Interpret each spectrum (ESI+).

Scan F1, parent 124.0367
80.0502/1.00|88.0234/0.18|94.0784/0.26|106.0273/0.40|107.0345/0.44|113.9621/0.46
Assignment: Mass differences fit H2O to 106.0273. Fragments with one fitting formula: 107.0345 C3H7O4+. No formula scored well. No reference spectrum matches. RT = 254 s

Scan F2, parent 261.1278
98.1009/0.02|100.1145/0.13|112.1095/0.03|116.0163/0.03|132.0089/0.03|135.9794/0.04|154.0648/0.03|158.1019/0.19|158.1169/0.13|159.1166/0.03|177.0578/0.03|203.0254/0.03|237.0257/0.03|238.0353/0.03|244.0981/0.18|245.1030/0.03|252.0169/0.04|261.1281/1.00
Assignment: Best ion formula, uncertain: C11H21N2O3S+. A better scan would help confirm this. RT = 266 s

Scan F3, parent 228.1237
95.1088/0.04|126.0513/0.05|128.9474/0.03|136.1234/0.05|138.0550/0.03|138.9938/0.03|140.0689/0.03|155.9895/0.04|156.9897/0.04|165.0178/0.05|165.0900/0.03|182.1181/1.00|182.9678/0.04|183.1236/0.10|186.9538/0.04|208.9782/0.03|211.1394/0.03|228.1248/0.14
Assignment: Ion C11H18NO4+, likely [M+H]+ of C11H17NO4; structure open. Likely class: Carboxylic acids and derivatives. RT = 266 s.
Annotated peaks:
182.1181: C10H16NO2+ (loss of CH2O2)
228.1248: precursor

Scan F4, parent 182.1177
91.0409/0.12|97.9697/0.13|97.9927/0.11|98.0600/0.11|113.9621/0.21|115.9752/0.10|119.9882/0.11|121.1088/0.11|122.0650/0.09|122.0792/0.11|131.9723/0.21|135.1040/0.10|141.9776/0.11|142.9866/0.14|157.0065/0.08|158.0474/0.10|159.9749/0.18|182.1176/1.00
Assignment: Best ion formula, uncertain: C10H16NO2+. A better scan would help confirm this. Some main peaks are unassigned, so the spectrum may be mixed. RT = 266 s

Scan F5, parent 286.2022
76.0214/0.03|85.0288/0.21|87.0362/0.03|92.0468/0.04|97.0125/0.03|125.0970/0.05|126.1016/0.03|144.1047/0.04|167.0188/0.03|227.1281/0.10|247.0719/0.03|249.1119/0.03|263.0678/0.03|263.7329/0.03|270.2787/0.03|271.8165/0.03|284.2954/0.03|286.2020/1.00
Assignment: The ion is C15H28NO4+. RT = 277 s

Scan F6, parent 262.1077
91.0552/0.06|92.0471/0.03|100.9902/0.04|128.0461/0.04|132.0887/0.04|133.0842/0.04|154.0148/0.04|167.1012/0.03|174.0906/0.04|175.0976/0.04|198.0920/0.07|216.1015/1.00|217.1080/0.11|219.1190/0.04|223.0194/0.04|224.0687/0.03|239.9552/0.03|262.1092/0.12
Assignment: The ion is C14H16NO4+. RT = 279 s

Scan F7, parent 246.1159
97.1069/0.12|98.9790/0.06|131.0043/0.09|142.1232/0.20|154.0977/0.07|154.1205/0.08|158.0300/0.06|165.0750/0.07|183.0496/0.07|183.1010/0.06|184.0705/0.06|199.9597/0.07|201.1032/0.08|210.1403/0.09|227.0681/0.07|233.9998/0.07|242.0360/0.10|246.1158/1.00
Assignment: Mass differences fit HCl to 210.1403. Fragments with one fitting formula: 142.1232 C8H16NO+. No formula scored well. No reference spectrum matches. RT = 303 s

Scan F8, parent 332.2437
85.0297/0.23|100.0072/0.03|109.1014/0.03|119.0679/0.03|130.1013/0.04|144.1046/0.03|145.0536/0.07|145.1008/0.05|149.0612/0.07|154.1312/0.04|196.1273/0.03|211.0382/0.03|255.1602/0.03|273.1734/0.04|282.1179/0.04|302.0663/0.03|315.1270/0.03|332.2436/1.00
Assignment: The ion is C17H34NO5+. A better scan would help confirm this. RT = 310 s

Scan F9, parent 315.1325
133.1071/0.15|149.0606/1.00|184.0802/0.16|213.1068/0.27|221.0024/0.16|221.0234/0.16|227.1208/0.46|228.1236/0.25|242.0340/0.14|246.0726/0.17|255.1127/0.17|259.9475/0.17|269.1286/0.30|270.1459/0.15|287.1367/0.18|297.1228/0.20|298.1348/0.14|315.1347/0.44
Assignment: Best ion formula, uncertain: C15H20N2NaO4+. RT = 332 s

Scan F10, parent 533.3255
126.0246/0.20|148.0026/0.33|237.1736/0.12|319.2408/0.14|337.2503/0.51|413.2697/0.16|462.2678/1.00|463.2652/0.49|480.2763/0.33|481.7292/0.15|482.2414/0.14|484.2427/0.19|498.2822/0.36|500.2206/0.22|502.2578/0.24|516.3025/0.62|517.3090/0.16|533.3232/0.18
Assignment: Tentatively Taurocholic acid, CC(CCC(=O)NCCS(=O)(=O)O)C1CCC2C3C(O)CC4CC(O)CCC4(C)C3CC(O)C12C or a related isomer (C26H45NO7S, [M+NH4]+). Likely class: Steroids and steroid derivatives. RT = 335 s.
Annotated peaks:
126.0246: C5H6N2S+•
237.1736: C14H23NO2+•
319.2408: C19H31N2O2+
337.2503: C19H33N2O3+
413.2697: C18H41N2O6S+
462.2678: C26H40NO4S+ (loss of H9NO3)
463.2652: C25H39N2O4S+ (loss of CH10O3)
516.3025: C26H46NO7S+ (loss of NH3)
517.3090: C26H47NO7S+•
533.3232: precursor

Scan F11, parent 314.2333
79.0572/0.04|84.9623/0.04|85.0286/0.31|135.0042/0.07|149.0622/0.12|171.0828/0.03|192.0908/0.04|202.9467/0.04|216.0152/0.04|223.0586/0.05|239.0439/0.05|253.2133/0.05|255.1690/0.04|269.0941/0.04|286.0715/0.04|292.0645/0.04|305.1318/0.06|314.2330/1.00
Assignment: Best ion formula, uncertain: C17H32NO4+. RT = 337 s

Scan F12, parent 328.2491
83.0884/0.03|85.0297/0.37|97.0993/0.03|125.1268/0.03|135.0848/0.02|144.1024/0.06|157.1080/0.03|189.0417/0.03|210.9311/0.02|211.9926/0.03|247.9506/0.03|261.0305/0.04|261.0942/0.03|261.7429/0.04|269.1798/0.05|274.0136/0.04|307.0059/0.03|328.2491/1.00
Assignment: Ion C18H34NO4+, likely [M+H]+ of C18H33NO4; structure open. RT = 366 s.
Annotated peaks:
85.0297: C4H5O2+
144.1024: C7H14NO2+
328.2491: precursor

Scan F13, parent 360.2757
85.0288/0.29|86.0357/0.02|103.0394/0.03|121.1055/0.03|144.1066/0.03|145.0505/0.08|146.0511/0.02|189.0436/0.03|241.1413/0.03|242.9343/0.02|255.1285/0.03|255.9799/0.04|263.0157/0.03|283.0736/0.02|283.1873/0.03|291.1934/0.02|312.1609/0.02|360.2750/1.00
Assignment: Best ion formula, uncertain: C19H38NO5+. Likely class: Fatty Acyls. RT = 367 s.
Annotated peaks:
85.0288: C4H5O2+
103.0394: C4H7O3+
145.0505: C6H9O4+
360.2750: precursor

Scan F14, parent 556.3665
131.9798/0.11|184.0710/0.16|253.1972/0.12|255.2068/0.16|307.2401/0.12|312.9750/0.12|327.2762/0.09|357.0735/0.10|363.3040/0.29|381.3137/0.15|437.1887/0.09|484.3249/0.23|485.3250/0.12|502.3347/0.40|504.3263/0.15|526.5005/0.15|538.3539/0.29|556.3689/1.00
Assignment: Mass differences fit 3 H2O to 502.3347. No formula scored well. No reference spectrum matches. RT = 369 s

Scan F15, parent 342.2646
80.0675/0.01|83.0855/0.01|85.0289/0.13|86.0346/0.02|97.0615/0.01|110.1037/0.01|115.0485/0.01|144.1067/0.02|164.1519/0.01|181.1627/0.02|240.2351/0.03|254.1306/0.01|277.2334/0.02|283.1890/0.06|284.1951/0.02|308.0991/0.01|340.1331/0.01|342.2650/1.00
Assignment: The ion is C19H36NO4+. RT = 391 s

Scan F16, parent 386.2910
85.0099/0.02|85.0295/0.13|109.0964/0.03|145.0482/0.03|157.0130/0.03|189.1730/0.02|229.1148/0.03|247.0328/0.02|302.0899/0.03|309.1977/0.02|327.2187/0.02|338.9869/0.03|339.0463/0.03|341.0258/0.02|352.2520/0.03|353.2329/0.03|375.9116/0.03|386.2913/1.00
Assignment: Best ion formula, uncertain: C21H40NO5+. RT = 398 s

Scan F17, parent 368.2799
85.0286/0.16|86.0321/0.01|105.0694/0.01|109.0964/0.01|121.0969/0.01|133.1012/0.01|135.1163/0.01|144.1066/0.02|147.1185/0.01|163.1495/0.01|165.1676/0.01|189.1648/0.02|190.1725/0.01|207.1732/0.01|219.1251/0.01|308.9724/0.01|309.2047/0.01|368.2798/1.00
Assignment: The ion is C21H38NO4+. A better scan would help confirm this. RT = 415 s.
Annotated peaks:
85.0286: C4H5O2+
133.1012: C10H13+
147.1185: C11H15+
163.1495: C12H19+
189.1648: C14H21+

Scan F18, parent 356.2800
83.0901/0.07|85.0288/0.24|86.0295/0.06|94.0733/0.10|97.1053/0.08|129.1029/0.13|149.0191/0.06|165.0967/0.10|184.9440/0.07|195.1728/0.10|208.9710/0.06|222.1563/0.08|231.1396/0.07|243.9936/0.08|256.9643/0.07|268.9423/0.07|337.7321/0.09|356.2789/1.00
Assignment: Fragments with one fitting formula: 129.1029 C6H13N2O+, 85.0288 C4H5O2+. No formula scored well. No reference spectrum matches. RT = 418 s

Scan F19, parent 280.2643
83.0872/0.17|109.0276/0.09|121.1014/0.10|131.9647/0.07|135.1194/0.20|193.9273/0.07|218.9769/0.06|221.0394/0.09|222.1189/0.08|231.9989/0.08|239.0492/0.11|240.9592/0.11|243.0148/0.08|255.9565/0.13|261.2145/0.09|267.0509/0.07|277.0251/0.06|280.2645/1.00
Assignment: Best ion formula, uncertain: C18H34NO+. RT = 430 s

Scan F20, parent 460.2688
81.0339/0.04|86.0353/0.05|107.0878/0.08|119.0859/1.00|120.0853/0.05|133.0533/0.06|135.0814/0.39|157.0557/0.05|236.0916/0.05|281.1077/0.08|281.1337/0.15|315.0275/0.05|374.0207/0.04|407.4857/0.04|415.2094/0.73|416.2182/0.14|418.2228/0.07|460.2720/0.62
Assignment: Fragments with one fitting formula: 135.0814 C9H11O+, 119.0859 C9H11+. No formula scored well. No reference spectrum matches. RT = 433 s

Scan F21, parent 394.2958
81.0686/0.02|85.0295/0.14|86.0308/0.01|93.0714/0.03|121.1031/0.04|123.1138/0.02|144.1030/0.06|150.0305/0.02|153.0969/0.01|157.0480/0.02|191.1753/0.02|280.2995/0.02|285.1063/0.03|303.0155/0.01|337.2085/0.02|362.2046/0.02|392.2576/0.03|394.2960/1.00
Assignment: Best ion formula, uncertain: C23H40NO4+. RT = 441 s

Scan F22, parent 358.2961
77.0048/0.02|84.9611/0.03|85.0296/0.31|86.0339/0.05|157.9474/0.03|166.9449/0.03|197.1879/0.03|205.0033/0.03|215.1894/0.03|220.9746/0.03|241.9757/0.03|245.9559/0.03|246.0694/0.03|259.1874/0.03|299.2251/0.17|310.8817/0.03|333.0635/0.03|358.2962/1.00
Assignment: Best ion formula, uncertain: C20H40NO4+. Likely class: Fatty Acyls. RT = 442 s.
Annotated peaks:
85.0296: C4H5O2+
358.2962: precursor

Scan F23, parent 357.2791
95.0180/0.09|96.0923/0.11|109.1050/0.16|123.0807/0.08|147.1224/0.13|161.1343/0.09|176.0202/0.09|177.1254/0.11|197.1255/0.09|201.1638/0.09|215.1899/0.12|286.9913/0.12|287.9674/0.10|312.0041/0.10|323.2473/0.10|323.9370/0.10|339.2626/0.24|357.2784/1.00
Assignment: The ion is C24H37O2+. A better scan would help confirm this. RT = 451 s

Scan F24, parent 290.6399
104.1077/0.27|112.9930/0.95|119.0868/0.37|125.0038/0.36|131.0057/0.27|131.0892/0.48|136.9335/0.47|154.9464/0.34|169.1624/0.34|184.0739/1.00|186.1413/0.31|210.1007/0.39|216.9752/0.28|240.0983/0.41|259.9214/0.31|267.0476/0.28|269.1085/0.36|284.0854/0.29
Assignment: No formula scored well. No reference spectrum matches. RT = 456 s

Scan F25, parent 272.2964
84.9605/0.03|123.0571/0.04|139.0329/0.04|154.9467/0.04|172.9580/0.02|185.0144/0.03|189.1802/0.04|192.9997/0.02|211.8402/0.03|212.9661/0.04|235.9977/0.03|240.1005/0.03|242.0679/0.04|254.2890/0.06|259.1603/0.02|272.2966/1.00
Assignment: Best ion formula, uncertain: C17H38NO+. May be an in-source fragment. RT = 468 s

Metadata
Species: Mus musculus
Mass spectrometer: maXis
Material: placenta
Treatment: saline, no Streptococcus
Dataset: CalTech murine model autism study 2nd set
